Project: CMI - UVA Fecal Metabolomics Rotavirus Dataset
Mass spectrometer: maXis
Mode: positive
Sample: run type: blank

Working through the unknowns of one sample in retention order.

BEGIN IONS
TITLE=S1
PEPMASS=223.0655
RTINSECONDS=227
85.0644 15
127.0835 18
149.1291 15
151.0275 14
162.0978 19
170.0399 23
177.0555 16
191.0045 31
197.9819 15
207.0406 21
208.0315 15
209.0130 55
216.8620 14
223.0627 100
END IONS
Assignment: Not annotated.

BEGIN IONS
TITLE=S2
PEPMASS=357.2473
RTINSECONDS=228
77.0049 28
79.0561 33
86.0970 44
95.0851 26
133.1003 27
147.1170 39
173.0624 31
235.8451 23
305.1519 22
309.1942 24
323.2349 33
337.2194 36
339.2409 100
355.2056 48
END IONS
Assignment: Fragments with one fitting formula: 147.1170 C11H15+, 95.0851 C7H11+, 86.0970 C5H12N+.

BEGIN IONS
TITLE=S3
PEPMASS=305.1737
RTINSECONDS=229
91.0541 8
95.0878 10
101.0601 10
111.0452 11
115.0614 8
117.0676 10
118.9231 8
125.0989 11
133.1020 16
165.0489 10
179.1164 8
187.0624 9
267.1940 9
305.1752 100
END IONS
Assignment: Fragments with one fitting formula: 133.1020 C10H13+, 111.0452 C6H7O2+, 101.0601 C5H9O2+, 91.0541 C7H7+.

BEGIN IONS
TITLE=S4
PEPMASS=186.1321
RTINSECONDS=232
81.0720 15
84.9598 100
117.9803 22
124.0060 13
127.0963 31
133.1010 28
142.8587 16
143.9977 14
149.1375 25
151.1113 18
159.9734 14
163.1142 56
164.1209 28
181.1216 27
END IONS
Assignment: No confident match or formula.

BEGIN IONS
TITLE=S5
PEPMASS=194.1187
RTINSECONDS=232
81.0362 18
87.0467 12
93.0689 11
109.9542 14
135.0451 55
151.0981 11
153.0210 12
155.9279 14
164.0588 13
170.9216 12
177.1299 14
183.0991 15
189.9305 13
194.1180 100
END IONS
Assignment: Tentative composition C11H16NO2+.

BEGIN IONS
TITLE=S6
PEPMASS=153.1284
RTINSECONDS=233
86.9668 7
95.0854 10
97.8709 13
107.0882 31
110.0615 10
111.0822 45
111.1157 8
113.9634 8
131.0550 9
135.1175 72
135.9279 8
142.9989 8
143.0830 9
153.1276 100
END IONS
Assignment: The ion is C10H17O+.

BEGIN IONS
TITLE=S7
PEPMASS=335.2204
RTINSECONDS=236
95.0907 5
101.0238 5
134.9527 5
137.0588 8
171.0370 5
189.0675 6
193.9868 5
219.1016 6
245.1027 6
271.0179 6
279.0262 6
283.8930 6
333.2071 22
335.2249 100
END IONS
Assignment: Fragments with one fitting formula: 101.0238 C4H5O3+.

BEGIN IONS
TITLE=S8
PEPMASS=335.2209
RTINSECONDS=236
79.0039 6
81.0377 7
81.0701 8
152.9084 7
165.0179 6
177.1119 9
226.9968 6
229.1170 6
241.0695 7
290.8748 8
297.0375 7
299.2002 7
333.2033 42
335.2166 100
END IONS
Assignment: Precursor loses 2 H2O to 299.2002. Fragments with one fitting formula: 81.0701 C6H9+.

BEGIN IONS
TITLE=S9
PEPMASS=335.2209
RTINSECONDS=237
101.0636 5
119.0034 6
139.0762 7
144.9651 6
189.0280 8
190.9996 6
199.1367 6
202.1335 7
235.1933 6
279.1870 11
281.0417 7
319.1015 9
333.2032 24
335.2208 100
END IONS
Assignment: Tentative composition C18H32NaO4+. This scan alone may not settle the call.

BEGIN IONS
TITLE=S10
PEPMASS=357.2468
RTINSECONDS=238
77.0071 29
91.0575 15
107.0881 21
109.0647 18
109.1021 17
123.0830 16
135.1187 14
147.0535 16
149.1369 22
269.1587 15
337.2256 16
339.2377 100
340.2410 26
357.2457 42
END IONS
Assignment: Tentative composition C20H37O3S+.

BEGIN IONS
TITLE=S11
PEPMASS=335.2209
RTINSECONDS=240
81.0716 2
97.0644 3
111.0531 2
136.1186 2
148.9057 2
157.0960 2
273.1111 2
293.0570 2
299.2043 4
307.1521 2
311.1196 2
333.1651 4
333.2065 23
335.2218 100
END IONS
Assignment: Tentative composition C18H32NaO4+. This scan alone may not settle the call.

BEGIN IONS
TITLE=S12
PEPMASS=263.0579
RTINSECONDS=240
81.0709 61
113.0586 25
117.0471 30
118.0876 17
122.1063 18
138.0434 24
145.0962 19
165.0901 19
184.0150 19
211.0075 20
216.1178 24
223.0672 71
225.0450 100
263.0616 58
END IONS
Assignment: Fragments with one fitting formula: 81.0709 C6H9+.

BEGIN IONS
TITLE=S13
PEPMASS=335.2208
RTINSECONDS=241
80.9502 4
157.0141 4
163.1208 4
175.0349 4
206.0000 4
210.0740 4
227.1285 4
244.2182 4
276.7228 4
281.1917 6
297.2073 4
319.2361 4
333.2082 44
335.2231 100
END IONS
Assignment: Tentative formulas, best first: C20H31O4+, score 0.27.

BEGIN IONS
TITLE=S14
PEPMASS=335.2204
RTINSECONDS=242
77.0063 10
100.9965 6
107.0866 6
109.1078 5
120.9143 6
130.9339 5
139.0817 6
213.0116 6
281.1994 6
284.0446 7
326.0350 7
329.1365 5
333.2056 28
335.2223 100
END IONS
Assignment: Tentative composition C18H32NaO4+.

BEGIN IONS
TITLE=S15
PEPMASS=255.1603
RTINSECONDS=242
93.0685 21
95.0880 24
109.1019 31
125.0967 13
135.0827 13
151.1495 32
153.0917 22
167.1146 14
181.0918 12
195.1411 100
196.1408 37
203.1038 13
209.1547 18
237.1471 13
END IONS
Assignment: Tentative composition C14H23O4+. Some main peaks are unassigned, so the spectrum may be mixed.

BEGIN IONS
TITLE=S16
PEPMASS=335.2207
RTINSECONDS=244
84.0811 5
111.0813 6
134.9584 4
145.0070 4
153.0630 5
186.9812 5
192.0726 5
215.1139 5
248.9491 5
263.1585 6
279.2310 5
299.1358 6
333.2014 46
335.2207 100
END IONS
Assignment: Fragments with one fitting formula: 111.0813 C7H11O+, 84.0811 C5H10N+.

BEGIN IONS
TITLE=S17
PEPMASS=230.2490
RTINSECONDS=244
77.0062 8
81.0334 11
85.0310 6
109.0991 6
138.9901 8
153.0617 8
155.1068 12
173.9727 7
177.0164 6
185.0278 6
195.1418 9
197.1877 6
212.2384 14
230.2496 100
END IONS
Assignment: Tentative composition C14H32NO+.

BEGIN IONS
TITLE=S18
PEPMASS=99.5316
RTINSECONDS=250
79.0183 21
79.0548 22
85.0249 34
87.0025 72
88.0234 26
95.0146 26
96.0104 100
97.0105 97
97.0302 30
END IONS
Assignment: Unknown.

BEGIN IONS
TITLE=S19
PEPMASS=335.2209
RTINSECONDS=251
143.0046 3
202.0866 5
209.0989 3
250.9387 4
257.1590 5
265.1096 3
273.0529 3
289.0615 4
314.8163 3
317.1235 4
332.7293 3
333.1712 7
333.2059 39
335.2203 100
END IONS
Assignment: Tentative composition C18H32NaO4+.

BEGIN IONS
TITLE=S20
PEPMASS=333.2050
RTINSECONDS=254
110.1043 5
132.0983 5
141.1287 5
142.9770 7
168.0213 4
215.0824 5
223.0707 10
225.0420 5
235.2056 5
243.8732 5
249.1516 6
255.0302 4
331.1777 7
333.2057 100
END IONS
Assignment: The ion is C18H30NaO4+. This ion alone may not settle the call.

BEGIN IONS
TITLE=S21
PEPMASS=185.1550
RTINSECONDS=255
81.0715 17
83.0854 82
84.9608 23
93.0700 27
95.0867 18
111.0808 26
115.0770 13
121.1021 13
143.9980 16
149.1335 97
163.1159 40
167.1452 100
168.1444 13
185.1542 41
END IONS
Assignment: Likely formula C11H20O2 ([M+H]+, ion C11H21O2+).

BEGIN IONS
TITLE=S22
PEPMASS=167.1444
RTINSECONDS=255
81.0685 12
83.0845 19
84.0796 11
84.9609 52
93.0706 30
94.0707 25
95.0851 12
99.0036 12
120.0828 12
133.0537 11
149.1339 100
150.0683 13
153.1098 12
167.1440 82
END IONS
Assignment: Precursor loses H2O to 149.1339. Fragments with one fitting formula: 95.0851 C7H11+, 93.0706 C7H9+.

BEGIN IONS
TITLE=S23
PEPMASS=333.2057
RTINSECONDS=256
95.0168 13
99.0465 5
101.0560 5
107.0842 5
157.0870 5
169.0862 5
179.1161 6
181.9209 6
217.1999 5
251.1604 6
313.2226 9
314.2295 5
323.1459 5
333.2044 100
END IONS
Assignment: Fragments with one fitting formula: 157.0870 C8H13O3+.

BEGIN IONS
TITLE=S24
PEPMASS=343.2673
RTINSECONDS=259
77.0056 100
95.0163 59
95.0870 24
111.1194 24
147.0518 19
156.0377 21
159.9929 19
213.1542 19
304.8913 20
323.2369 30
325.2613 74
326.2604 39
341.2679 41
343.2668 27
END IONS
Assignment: Tentative composition C20H39O2S+. Some main peaks are unassigned, so the spectrum may be mixed.

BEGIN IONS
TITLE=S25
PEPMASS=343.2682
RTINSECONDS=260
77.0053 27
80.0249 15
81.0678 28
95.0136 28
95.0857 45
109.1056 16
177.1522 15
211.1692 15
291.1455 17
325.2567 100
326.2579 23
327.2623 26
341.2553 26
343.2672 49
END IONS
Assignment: Precursor loses H2O to 325.2567. Fragments with one fitting formula: 95.0857 C7H11+, 95.0136 C5H3O2+. Tentative formulas, best first: C20H39O2S+, score 0.15.

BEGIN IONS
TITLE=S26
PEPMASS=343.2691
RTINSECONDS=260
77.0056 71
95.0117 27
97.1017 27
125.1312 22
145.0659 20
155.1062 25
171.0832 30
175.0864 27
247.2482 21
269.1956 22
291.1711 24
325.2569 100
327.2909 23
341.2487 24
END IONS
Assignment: Fragments with one fitting formula: 97.1017 C7H13+.

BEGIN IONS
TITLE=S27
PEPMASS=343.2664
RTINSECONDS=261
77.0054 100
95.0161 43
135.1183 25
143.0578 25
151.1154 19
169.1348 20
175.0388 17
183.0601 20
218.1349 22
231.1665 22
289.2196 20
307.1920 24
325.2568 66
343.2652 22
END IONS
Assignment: Precursor loses H2O to 325.2568.

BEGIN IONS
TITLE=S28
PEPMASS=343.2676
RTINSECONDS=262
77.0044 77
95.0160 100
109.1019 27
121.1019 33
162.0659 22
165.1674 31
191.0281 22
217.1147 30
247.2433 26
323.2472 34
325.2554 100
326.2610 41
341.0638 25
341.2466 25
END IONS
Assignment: Fragments with one fitting formula: 121.1019 C9H13+, 109.1019 C8H13+.

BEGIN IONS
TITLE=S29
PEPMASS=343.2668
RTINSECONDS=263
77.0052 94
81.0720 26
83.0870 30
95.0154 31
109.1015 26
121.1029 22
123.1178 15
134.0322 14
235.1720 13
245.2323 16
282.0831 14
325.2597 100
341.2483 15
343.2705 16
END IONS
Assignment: Fragments with one fitting formula: 123.1178 C9H15+, 109.1015 C8H13+.
